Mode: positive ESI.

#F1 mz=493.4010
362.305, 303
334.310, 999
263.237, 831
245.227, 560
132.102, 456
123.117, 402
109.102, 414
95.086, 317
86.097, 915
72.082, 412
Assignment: Low-mass fragments fit 132.102 C6H14NO2+, 123.117 C9H15+, 109.102 C8H13+, 95.086 C7H11+. Retention time: 3709 s.

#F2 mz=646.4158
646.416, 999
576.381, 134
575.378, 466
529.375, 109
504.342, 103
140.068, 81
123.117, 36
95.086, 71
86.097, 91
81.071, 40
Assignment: Low-mass fragments fit 123.117 C9H15+, 95.086 C7H11+, 86.097 C5H12N+. Possible markers: 86.097 (leucine or isoleucine immonium). Retention time: 3658 s.

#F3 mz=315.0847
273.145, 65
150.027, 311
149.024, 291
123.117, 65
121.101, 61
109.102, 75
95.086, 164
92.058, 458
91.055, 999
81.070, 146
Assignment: Low-mass fragments fit 121.101 C9H13+, 109.102 C8H13+, 95.086 C7H11+, 91.055 C7H7+, 81.070 C6H9+. Possible markers: 91.055 (benzyl or tropylium). Retention time: 3710 s.

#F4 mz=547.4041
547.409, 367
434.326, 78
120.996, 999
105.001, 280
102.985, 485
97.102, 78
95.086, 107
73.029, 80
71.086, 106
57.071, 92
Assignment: Low-mass fragments fit 97.102 C7H13+, 95.086 C7H11+. Retention time: 3696 s.

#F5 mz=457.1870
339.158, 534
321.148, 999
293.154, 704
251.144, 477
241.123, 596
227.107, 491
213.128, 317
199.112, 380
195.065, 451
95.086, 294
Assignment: Probably not a sample metabolite as such: calcium adduct ion, CaC16H35NO11+. Retention time: 3698 s.

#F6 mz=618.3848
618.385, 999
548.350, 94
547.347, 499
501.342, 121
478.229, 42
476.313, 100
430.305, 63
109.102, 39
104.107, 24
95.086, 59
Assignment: Low-mass fragments fit 109.102 C8H13+, 95.086 C7H11+. Retention time: 3661 s.

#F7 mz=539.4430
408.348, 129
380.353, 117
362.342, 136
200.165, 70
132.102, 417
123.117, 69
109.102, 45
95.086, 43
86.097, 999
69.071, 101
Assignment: Low-mass fragments fit 132.102 C6H14NO2+, 123.117 C9H15+. Retention time: 3661 s.

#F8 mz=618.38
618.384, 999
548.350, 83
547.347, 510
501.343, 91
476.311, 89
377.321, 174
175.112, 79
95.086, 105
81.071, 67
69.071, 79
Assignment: Low-mass fragments fit 95.086 C7H11+. Retention time: 3707 s.

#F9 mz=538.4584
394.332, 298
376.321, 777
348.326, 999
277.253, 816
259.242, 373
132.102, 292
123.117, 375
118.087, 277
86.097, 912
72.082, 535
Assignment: Low-mass fragments fit 132.102 C6H14NO2+, 123.117 C9H15+, 118.087 C5H12NO2+. Retention time: 3675 s.

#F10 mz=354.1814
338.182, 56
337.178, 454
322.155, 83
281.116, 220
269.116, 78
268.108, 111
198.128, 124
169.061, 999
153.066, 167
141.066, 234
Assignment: Low-mass fragments fit 169.061 C7H9N2O3+, 153.066 C7H9N2O2+, 141.066 C6H9N2O2+. Retention time: 3694 s.

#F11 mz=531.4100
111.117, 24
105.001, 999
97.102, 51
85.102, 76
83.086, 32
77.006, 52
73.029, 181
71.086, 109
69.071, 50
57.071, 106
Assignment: Low-mass fragments fit 97.102 C7H13+. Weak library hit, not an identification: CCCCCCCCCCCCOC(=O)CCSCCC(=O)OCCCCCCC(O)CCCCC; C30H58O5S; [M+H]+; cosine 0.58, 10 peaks. Retention time: 3682 s.

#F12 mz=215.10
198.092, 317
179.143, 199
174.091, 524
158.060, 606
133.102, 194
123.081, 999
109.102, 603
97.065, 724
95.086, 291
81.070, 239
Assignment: No confident match or formula. Retention time: 3708 s.

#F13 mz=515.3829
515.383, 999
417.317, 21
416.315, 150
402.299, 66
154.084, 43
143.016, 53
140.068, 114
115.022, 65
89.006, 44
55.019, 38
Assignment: No confident match or formula. Retention time: 3674 s.

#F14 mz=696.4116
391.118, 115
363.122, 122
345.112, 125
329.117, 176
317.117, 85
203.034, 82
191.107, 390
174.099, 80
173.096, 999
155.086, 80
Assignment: Low-mass fragments fit 155.086 C12H11+. Retention time: 3709 s.

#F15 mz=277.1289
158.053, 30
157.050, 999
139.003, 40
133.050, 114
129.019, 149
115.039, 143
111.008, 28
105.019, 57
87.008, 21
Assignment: Low-mass fragments fit 157.050 C7H9O4+, 133.050 C5H9O4+, 129.019 C5H5O4+, 115.039 C5H7O3+, 105.019 C3H5O4+. Retention time: 3665 s.

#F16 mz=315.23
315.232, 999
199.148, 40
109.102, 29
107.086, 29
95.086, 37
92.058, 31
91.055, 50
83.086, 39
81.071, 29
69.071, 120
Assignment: Low-mass fragments fit 109.102 C8H13+, 107.086 C8H11+, 95.086 C7H11+, 91.055 C7H7+. Possible markers: 91.055 (benzyl or tropylium). Retention time: 3663 s.

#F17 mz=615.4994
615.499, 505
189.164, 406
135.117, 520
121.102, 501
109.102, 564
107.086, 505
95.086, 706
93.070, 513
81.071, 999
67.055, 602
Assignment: Low-mass fragments fit 135.117 C10H15+, 121.102 C9H13+, 109.102 C8H13+, 107.086 C8H11+, 95.086 C7H11+, 93.070 C7H9+. Retention time: 3708 s.

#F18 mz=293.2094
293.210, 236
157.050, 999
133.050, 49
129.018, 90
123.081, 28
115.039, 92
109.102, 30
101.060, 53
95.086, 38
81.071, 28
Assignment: Low-mass fragments fit 115.039 C5H7O3+, 101.060 C5H9O2+. Retention time: 3668 s.

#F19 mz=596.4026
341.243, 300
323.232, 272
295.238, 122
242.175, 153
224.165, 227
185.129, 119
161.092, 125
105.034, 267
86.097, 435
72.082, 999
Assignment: Low-mass fragments fit 161.092 C6H13N2O3+. Retention time: 3660 s.

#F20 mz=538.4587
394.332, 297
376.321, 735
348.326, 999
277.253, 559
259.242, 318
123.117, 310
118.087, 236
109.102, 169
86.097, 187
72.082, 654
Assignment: Low-mass fragments fit 123.117 C9H15+, 118.087 C5H12NO2+, 109.102 C8H13+. Retention time: 3697 s.

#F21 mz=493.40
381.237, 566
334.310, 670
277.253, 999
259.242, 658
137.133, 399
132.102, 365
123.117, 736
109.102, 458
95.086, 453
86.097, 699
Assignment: Low-mass fragments fit 137.133 C10H17+, 132.102 C6H14NO2+, 123.117 C9H15+, 109.102 C8H13+, 95.086 C7H11+. Retention time: 3667 s.

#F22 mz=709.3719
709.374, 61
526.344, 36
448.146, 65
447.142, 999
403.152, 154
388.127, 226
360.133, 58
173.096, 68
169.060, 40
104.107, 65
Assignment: Low-mass fragments fit 104.107 C5H14NO+. Retention time: 3659 s.

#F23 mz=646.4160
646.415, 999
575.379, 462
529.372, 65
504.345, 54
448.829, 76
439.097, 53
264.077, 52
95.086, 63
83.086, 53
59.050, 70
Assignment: Low-mass fragments fit 95.086 C7H11+. Retention time: 3705 s.

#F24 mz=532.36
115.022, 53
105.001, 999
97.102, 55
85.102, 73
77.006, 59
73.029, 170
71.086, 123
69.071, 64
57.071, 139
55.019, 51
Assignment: Low-mass fragments fit 97.102 C7H13+. Retention time: 3684 s.

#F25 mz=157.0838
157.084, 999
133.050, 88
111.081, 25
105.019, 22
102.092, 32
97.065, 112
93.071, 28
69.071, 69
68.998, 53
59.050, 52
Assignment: Not annotated. Retention time: 3679 s.

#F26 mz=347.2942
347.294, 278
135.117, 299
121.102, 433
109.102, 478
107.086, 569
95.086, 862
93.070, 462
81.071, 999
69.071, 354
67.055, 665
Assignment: Low-mass fragments fit 135.117 C10H15+, 121.102 C9H13+, 109.102 C8H13+, 107.086 C8H11+, 95.086 C7H11+, 93.070 C7H9+. Retention time: 3687 s.

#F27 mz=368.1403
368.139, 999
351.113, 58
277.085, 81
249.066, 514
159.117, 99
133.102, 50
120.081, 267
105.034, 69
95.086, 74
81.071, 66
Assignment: Low-mass fragments fit 159.117 C12H15+, 133.102 C10H13+, 120.081 C8H10N+, 95.086 C7H11+. Possible markers: 120.081 (phenylalanine immonium). Retention time: 3659 s.

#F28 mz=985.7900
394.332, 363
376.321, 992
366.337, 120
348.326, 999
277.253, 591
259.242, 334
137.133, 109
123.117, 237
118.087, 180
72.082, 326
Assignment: Low-mass fragments fit 137.133 C10H17+, 123.117 C9H15+, 118.087 C5H12NO2+. Retention time: 3680 s.

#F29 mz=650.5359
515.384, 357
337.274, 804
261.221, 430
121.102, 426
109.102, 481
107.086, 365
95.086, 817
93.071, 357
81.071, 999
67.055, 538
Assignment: Low-mass fragments fit 121.102 C9H13+, 109.102 C8H13+, 107.086 C8H11+, 95.086 C7H11+. Retention time: 3690 s.

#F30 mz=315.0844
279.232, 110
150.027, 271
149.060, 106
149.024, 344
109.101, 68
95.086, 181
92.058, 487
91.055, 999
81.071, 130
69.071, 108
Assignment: Low-mass fragments fit 109.101 C8H13+, 95.086 C7H11+, 91.055 C7H7+, 81.071 C6H9+. Possible markers: 91.055 (benzyl or tropylium). Retention time: 3689 s.

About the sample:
Species: Aspergillus terreus
MS platform: Q Exactive
Project: FAC-MS A terreus
